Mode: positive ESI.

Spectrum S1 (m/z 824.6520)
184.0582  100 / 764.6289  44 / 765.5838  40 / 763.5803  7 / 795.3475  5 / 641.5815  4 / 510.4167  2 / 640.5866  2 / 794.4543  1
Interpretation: Ion formula C48H91NO7P+; adduct and structure open. This scan alone may not settle the call. It comes off at 22.7 min.

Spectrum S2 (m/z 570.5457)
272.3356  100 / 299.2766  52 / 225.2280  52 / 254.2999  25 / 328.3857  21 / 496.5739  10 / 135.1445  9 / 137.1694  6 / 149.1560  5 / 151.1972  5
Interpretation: Tentative composition C35H72NO4+. This scan alone may not settle the call. It comes off at 22.7 min.

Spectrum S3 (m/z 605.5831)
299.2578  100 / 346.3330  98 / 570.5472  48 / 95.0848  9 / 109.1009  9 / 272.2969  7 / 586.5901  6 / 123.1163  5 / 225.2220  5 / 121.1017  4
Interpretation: Mass differences fit H2O + NH3 to 570.5472. Low-mass fragments fit 109.1009 C8H13+, 95.0848 C7H11+. Formula: undetermined. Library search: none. It comes off at 22.7 min.

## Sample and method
MS platform: LTQ Velos ETD
Method: LC-MS/MS lipidomics positive mode
Run type: pooled QC
Study: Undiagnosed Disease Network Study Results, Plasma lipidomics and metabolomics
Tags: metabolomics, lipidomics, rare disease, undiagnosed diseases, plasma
